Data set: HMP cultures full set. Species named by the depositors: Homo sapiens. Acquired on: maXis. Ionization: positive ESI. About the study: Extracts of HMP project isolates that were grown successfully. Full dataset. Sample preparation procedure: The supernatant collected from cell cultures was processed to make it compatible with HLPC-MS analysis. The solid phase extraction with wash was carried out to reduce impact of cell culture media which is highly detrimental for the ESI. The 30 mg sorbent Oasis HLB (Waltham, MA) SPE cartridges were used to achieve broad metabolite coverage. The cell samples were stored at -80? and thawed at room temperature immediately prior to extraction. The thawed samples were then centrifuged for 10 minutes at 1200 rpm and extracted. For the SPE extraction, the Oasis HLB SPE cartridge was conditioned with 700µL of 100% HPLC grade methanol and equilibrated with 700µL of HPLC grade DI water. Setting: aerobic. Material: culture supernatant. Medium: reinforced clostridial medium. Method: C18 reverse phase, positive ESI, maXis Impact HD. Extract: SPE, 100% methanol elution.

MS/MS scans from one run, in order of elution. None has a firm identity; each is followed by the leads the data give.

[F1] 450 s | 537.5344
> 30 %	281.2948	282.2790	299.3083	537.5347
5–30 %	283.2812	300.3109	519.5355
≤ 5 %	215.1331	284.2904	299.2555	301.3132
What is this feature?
Tentatively N-[2-(hexadecanoylamino)ethyl]hexadecanamide, CCCCCCCCCCCCCCCC(=O)NCCNC(=O)CCCCCCCCCCCCCCC or a related isomer (C34H68N2O2, [M+H]+). Class: Fatty Acyls. This scan alone may not settle the call. Estimated probability 0.63.
Peaks:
  537.5347: C34H69N2O2+ precursor
  282.2790: C18H36NO+
  281.2948: C18H37N2+
Structure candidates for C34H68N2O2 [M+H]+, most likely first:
  0.63 N-[2-(hexadecanoylamino)ethyl]hexadecanamide, CCCCCCCCCCCCCCCC(=O)NCCNC(=O)CCCCCCCCCCCCCCC
  0.37 not listed

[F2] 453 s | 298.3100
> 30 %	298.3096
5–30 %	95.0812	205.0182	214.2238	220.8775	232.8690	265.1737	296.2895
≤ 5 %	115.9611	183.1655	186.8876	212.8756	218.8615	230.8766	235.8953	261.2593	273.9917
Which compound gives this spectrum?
Ion formula probably C19H40NO+.

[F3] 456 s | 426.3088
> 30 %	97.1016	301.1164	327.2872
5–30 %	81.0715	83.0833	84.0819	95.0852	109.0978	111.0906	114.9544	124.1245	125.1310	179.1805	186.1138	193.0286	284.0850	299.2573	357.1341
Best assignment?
Low-mass fragments fit 125.1310 C9H17+, 97.1016 C7H13+, 95.0852 C7H11+.

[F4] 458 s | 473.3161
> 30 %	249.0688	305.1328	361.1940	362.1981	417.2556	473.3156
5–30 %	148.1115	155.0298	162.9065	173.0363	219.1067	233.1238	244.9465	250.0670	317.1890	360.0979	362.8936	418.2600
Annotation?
C29H46O3P+; most likely C29H45O3P as [M+H]+. No structure assigned. Class: Benzene and substituted derivatives. Estimated probability 0.90.
Peaks:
  473.3156: C29H46O3P+ precursor
  417.2556: C25H38O3P+
  361.1940: C21H30O3P+
  173.0363: C7H10O3P+
Structure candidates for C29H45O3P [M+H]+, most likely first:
  0.25 CC(C)(C)c1ccc(OP(C)(=O)Oc2ccc(C(C)(C)C)cc2C(C)(C)C)c(C(C)(C)C)c1
  0.14 bis(2,4-ditert-butylphenyl) methyl phosphite, COP(Oc1ccc(C(C)(C)C)cc1C(C)(C)C)Oc1ccc(C(C)(C)C)cc1C(C)(C)C
  0.11 Cc1cc(C(C)(C)C)c(OP(O)Oc2ccc(C(C)(C)C)cc2C(C)(C)C)c(C(C)(C)C)c1
  0.50 not listed

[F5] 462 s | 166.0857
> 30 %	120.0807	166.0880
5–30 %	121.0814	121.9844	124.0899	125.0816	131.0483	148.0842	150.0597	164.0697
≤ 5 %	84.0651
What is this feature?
Likely Phenylalanine, NC(Cc1ccccc1)C(=O)O (C9H11NO2, [M+H]+). Class: Carboxylic acids and derivatives. Estimated probability 0.87.
Peaks:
  131.0483: C9H7O+
  120.0807: C8H10N+ phenylalanine immonium
Structure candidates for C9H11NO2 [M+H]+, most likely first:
  0.87 Phenylalanine, NC(Cc1ccccc1)C(=O)O
  0.13 not listed

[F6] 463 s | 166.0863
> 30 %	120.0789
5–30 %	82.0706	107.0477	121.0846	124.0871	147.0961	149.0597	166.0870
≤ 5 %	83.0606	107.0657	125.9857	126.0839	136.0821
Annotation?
Composition C9H12NO2+; not identified further. This scan alone may not settle the call.

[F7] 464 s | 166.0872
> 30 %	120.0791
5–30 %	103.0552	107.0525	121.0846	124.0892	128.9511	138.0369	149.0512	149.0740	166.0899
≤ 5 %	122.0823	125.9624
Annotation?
Ion formula probably C9H12NO2+. This scan alone may not settle the call.

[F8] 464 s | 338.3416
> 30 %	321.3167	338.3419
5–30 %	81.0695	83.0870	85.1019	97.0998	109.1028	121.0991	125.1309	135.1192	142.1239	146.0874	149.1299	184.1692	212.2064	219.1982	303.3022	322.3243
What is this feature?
Probably FA 22:1 amide, C22H43NO, as [M+H]+.

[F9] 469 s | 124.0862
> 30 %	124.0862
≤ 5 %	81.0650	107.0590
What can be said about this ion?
C6H10N3+; most likely C6H9N3 as [M+H]+. No structure assigned. This scan alone may not settle the call. Estimated probability 0.77.
Peaks:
  124.0862: C6H10N3+ precursor
  107.0590: C6H7N2+
Structure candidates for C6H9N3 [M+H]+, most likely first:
  0.11 benzene-1,3,5-triamine, Nc1cc(N)cc(N)c1
  0.89 not listed

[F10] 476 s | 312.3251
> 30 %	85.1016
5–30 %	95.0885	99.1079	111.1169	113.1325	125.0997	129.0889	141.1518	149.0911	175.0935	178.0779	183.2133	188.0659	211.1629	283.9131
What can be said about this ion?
Ion formula probably C20H42NO+. Estimated probability 0.84.
Peaks:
  113.1325: C8H17+
  111.1169: C8H15+
  85.1016: C6H13+

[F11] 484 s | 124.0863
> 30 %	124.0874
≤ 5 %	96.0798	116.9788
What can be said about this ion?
Composition C6H10N3+; not identified further. This scan alone may not settle the call.

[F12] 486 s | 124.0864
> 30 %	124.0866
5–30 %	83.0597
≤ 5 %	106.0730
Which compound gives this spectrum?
Composition C6H10N3+; not identified further. This scan alone may not settle the call. Estimated probability 0.97.
Peaks:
  124.0866: C6H10N3+ precursor
  83.0597: C4H7N2+

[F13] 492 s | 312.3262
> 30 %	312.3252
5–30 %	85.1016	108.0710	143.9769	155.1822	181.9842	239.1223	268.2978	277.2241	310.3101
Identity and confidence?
Ion formula probably C20H42NO+.

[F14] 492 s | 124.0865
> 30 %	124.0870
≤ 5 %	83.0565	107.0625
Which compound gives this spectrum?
Composition C6H10N3+; not identified further. This scan alone may not settle the call.

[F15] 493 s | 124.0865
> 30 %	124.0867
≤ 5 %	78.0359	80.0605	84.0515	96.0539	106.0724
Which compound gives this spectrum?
Composition C6H10N3+; not identified further. This scan alone may not settle the call.

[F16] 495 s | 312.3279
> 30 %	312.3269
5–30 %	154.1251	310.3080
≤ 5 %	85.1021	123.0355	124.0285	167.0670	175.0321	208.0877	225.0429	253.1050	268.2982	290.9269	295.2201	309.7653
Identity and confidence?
Ion formula probably C20H42NO+. This scan alone may not settle the call.

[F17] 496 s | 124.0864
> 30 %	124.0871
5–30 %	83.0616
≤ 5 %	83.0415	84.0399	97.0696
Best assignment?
Composition C6H10N3+; not identified further. This scan alone may not settle the call.

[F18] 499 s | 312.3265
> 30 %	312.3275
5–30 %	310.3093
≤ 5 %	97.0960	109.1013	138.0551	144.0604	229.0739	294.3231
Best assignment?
Ion formula probably C20H42NO+.

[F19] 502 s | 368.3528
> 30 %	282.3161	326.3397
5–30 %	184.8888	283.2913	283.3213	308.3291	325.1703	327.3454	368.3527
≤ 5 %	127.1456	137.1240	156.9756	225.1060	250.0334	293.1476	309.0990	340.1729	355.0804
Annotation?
Composition C23H46NO2+; not identified further. This scan alone may not settle the call. Estimated probability 0.93.
Peaks:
  368.3527: C23H46NO2+ precursor
  326.3397: C21H44NO+
  308.3291: C21H42N+
  282.3161: C19H40N+

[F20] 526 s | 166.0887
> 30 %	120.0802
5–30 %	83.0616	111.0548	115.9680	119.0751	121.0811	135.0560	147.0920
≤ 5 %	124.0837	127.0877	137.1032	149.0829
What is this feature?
Unknown.

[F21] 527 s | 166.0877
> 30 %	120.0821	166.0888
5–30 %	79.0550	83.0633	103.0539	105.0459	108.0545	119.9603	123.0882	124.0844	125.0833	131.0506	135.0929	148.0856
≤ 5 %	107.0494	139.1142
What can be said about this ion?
Composition C9H12NO2+; not identified further.

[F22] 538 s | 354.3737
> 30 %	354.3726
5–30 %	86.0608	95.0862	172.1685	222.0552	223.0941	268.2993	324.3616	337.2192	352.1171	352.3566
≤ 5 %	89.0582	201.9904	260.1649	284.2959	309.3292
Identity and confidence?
Ion formula probably C23H48NO+.

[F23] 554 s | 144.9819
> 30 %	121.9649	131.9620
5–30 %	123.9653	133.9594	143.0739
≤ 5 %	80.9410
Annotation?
Likely inorganic or metal-containing ion. Estimated probability 0.80.

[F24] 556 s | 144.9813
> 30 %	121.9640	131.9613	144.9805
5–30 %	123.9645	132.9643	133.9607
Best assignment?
Likely inorganic or metal-containing ion. Estimated probability 0.80.

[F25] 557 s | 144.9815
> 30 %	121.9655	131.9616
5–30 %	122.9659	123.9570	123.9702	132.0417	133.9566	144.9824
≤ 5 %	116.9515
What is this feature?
Likely inorganic or metal-containing ion. Estimated probability 0.80.
